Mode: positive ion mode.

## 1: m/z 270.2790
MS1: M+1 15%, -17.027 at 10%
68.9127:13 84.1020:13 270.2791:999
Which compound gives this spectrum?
Best ion formula, uncertain: C17H36NO+. This scan alone may not settle the call. Elutes at 5.2 min. CE 23.

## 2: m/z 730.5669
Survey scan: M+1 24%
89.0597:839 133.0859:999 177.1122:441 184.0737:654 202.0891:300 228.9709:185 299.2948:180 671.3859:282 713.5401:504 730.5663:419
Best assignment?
Mass differences fit NH3 to 713.5401. Elutes at 5.1 min. CE 23.

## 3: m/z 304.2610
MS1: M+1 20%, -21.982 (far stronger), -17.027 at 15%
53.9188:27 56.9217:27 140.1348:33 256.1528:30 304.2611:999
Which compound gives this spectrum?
Composition C18H35NNaO+; not identified further. This ion alone may not settle the call. Elutes at 5.2 min. CE 23.

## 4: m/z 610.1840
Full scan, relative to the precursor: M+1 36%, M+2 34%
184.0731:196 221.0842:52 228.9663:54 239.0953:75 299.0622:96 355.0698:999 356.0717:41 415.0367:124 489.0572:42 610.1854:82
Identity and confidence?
Likely siloxane background ion. Confidence 0.95. Elutes at 5.1 min. CE 23.

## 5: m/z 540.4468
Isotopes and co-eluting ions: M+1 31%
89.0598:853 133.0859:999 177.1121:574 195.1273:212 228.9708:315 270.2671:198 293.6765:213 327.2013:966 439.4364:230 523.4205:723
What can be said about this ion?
[M+NH4]+ of C28H58O8; a weak lead is CCCCCCCCCCCCCCOCCOCCOCCOCCOCCOCCOCCO or something close to it. Confidence 0.51. Elutes at 5.0 min. CE 23.
Annotated peaks: 523.4205 C28H59O8+; 327.2013 C14H31O8+
Chance of each structure for C28H58O8 [M+NH4]+: CCCCCCCCCCCCCCOCCOCCOCCOCCOCCOCCOCCO 0.34; other 0.66

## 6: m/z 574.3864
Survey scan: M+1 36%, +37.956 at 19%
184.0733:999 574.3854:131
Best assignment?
Best ion formula, uncertain: C30H57NO7P+. Class: Glycerophospholipids. Confidence 0.84. Elutes at 5.0 min. CE 23.
Annotated peaks: 574.3854 C30H57NO7P+ precursor; 184.0733 C5H15NO4P+

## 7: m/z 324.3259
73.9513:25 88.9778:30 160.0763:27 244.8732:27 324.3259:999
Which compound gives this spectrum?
Composition C21H42NO+; not identified further. May be an in-source fragment. Elutes at 5.0 min. CE 23.

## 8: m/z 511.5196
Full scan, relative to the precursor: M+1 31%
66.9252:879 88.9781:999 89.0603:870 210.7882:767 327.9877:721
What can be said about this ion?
Likely inorganic or metal-containing ion. Confidence 0.65. Elutes at 5.0 min. CE 23.

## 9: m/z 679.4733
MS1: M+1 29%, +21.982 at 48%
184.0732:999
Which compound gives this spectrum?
Best ion formula, uncertain: C35H69NO9P+. What was isolated is the M+1 isotope of that ion. Confidence 0.82. Elutes at 5.2 min. CE 23.

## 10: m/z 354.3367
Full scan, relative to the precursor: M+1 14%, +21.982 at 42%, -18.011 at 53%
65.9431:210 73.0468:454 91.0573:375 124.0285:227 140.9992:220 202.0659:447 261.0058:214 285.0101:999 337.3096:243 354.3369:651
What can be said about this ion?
Likely siloxane background ion. This scan alone may not settle the call. Confidence 0.93. Elutes at 5.1 min. CE 23.

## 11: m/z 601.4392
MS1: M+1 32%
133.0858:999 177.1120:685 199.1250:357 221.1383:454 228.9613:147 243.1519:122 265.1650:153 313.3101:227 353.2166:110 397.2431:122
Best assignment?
Likely multiply charged ion. This ion alone may not settle the call. Confidence 0.90. Elutes at 5.0 min. CE 23.

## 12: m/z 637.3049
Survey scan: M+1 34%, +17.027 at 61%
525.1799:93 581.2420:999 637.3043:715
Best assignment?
Mass differences fit C4H8 to 581.2420. Tentative formulas, best first: C28H46N4NaO11+ (93% of fragment height); C29H49O15+ (87% of fragment height). Top candidate: [M+Na]+ of C28H46N4O11. Under C28H46N4NaO11+: fragments: 581.2420 C24H38N4NaO11+, 525.1799 C20H30N4NaO11+. Elutes at 5.0 min. CE 23.

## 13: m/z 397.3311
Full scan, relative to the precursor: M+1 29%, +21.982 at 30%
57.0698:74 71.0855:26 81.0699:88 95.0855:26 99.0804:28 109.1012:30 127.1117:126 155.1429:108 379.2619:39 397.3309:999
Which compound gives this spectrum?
Composition C24H45O4+; not identified further. Confidence 0.99. Elutes at 5.1 min. CE 23.
Annotated peaks: 397.3309 C24H45O4+ precursor; 155.1429 C10H19O+; 127.1117 C8H15O+; 109.1012 C8H13+; 99.0804 C6H11O+; 95.0855 C7H11+; 81.0699 C6H9+; 71.0855 C5H11+; 57.0698 C4H9+
Chance of each structure for C24H46O5 [M+H-H2O]+: [2-(hydroxymethyl)-2-(octanoyloxymethyl)butyl] decanoate, CCCCCCCCCC(=O)OCC(CC)(CO)COC(=O)CCCCCCC 0.18; other 0.82

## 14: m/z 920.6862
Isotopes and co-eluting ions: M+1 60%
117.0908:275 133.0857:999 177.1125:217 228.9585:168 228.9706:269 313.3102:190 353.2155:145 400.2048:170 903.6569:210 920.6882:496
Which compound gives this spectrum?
Best ion formula, uncertain: C46H98NO16+. This scan alone may not settle the call. Confidence 0.79. Elutes at 5.2 min. CE 23.
Annotated peaks: 920.6882 C46H98NO16+ precursor; 313.3102 C20H41O2+; 177.1125 C8H17O4+; 133.0857 C6H13O3+; 117.0908 C6H13O2+

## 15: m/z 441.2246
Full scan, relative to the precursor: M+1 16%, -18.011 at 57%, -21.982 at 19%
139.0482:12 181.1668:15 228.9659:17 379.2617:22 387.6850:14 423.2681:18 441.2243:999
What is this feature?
Best ion formula, uncertain: C24H34NaO6+. This ion alone may not settle the call. Elutes at 5.1 min. CE 23.

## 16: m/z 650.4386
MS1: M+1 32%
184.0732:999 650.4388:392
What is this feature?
A weak lead: PC 25:1;O, C33H64NO9P, [M+H]+. Confidence 0.57. Elutes at 5.1 min. CE 23.
Annotated peaks: 650.4388 C33H65NO9P+ precursor; 184.0732 C5H15NO4P+

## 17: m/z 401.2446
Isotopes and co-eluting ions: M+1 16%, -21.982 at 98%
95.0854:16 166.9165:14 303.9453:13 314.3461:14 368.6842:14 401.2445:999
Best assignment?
Best ion formula, uncertain: C21H38O5P+. Elutes at 5.1 min. CE 23.

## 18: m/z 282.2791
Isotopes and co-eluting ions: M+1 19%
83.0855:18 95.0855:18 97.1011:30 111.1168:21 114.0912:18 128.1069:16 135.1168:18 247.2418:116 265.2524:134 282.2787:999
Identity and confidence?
A weak lead: FA 18:1 amide, C18H35NO, [M+H]+. Confidence 0.50. Elutes at 5.1 min. CE 23.
Annotated peaks: 282.2787 C18H36NO+ precursor; 265.2524 C18H33O+; 247.2418 C18H31+; 135.1168 C10H15+; 128.1069 C7H14NO+; 114.0912 C6H12NO+; 111.1168 C8H15+; 97.1011 C7H13+; 95.0855 C7H11+; 83.0855 C6H11+

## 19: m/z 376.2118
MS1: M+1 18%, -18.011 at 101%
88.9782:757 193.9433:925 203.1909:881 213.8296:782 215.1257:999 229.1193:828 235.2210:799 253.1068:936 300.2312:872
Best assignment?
Best ion formula, uncertain: C21H30NO5+. This scan alone may not settle the call. Elutes at 5.2 min. CE 23.

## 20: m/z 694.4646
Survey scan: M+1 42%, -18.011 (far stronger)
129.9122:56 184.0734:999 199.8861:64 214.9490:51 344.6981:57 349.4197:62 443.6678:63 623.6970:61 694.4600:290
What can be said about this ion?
Best ion formula, uncertain: C35H69NO10P+. Confidence 0.74. Elutes at 5.1 min. CE 23.
Annotated peaks: 694.4600 C35H69NO10P+ precursor; 184.0734 C5H15NO4P+
Chance of each structure for C35H69NO10P [M]+: CCCCCCCCCCCC(=O)OC1C(COP(=O)(O)OCC[N+](C)(C)C)OC(OC)C1OC(=O)CCCCCCCCCCC 0.27; other 0.73

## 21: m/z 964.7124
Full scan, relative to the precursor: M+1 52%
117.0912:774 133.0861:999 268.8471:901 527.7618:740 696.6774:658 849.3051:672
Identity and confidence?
Best ion formula, uncertain: C48H102NO17+. This scan alone may not settle the call. Elutes at 5.2 min. CE 23.

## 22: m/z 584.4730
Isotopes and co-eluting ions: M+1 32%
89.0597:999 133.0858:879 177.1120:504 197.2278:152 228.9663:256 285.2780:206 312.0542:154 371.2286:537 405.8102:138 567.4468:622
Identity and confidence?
[M+NH4]+ of C30H62O9; a weak lead is CCCCCCCCCCCCCCOCCOCCOCCOCCOCCOCCOCCOCCO or something close to it. Confidence 0.68. Elutes at 5.0 min. CE 23.
Annotated peaks: 567.4468 C30H63O9+; 285.2780 C18H37O2+; 177.1120 C8H17O4+; 133.0858 C6H13O3+; 89.0597 C4H9O2+
Chance of each structure for C30H62O9 [M+NH4]+: CCCCCCCCCCCCCCOCCOCCOCCOCCOCCOCCOCCOCCO 0.68; other 0.32

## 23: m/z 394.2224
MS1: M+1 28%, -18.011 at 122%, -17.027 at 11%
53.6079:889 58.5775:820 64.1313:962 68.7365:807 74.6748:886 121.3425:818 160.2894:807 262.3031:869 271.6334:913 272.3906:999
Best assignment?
Best ion formula, uncertain: C21H32NO6+. This ion alone may not settle the call. Much of the strong signal is not assigned to this ion. Elutes at 5.0 min. CE 23.

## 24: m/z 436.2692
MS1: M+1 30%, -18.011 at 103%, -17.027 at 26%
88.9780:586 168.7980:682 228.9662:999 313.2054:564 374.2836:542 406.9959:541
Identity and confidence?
Best ion formula, uncertain: C24H38NO6+. This scan alone may not settle the call. Much of the strong signal is not assigned to this ion. Elutes at 5.1 min. CE 23.

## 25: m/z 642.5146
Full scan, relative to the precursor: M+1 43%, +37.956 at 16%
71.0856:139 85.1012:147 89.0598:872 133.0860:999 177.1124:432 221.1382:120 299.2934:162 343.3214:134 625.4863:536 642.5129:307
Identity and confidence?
[M+NH4]+ of C33H68O10; a weak lead is CCCCCCCCCCCCCCCOCCOCCOCCOCCOCCOCCOCCOCCOCCO or something close to it. Confidence 0.52. Elutes at 5.2 min. CE 23.
Annotated peaks: 642.5129 C33H72NO10+ precursor; 343.3214 C21H43O3+; 299.2934 C19H39O2+; 221.1382 C10H21O5+; 177.1124 C8H17O4+; 133.0860 C6H13O3+; 89.0598 C4H9O2+; 85.1012 C6H13+; 71.0856 C5H11+
Chance of each structure for C33H68O10 [M+NH4]+: CCCCCCCCCCCCCCCOCCOCCOCCOCCOCCOCCOCCOCCOCCO 0.52; other 0.48

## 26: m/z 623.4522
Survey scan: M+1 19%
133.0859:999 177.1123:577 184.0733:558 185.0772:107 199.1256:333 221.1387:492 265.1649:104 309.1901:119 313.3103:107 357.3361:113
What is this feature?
Likely multiply charged ion. This ion alone may not settle the call. Confidence 0.90. Elutes at 5.0 min. CE 23.

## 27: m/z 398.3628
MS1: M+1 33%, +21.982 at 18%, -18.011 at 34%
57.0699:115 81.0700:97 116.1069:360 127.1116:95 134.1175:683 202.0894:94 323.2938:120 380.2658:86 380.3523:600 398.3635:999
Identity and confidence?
A weak lead: FA 18:1 amide of diisopropanolamine, C24H47NO3, [M+H]+. Confidence 0.60. Elutes at 5.1 min. CE 23.
Annotated peaks: 398.3635 C24H48NO3+ precursor; 380.3523 C24H46NO2+; 323.2938 C21H39O2+; 134.1175 C6H16NO2+; 127.1116 C8H15O+; 116.1069 C6H14NO+; 81.0700 C6H9+; 57.0699 C4H9+

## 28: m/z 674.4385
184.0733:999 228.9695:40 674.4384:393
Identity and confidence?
A weak lead: PS 29:1, C35H66NO10P, [M+H-H2O]+. Confidence 0.70. The spectrum may be mixed. Elutes at 5.1 min. CE 23.
Annotated peaks: 674.4384 C35H65NO9P+ precursor; 184.0733 C5H15NO4P+

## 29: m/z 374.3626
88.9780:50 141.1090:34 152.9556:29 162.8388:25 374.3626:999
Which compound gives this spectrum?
Best ion formula, uncertain: C22H48NO3+. This scan alone may not settle the call. The spectrum may be mixed. Elutes at 5.1 min. CE 23.

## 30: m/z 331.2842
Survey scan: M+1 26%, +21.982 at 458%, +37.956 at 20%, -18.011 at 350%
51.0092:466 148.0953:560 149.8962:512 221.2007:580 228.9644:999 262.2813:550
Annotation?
Best ion formula, uncertain: C19H39O4+. This scan alone may not settle the call. Much of the strong signal is not assigned to this ion. Elutes at 5.1 min. CE 23.

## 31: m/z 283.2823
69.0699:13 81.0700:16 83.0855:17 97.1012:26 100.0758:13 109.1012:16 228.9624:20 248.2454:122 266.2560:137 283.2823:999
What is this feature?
Composition C18H36NO+; not identified further. What was isolated is the M+1 isotope of that ion. Elutes at 5.2 min. CE 23.

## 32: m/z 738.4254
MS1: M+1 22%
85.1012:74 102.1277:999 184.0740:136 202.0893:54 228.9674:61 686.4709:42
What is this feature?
Not annotated. Elutes at 5.0 min. CE 23.

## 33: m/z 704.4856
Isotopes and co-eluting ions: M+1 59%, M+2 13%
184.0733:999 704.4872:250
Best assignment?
Best ion formula, uncertain: C37H71NO9P+. This ion alone may not settle the call. Confidence 0.69. Elutes at 5.2 min. CE 23.
Annotated peaks: 704.4872 C37H71NO9P+ precursor; 184.0733 C5H15NO4P+

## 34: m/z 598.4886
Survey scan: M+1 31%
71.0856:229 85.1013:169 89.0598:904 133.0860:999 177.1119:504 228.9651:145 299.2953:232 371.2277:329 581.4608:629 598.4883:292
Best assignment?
[M+NH4]+ of C31H64O9; a weak lead is CCCCCCCCCCCCCCCOCCOCCOCCOCCOCCOCCOCCOCCO or something close to it. Confidence 0.64. Elutes at 5.2 min. CE 23.
Annotated peaks: 598.4883 C31H68NO9+ precursor; 581.4608 C31H65O9+; 371.2277 C16H35O9+; 299.2953 C19H39O2+; 85.1013 C6H13+; 71.0856 C5H11+
Chance of each structure for C31H64O9 [M+NH4]+: CCCCCCCCCCCCCCCOCCOCCOCCOCCOCCOCCOCCOCCO 0.64; other 0.36

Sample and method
Organism or sample type: Homo sapiens
Instrument: Thermo Orbitrap Exploris 240
Study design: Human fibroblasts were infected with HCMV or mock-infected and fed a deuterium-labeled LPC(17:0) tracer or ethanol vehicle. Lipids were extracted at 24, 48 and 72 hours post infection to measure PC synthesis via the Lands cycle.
Treatment: HCMV infection (TB40/E-GFP)
Material: cultured fibroblast cells
Strain: HFF-hTERT fibroblasts
Time: 24 hours post infection
This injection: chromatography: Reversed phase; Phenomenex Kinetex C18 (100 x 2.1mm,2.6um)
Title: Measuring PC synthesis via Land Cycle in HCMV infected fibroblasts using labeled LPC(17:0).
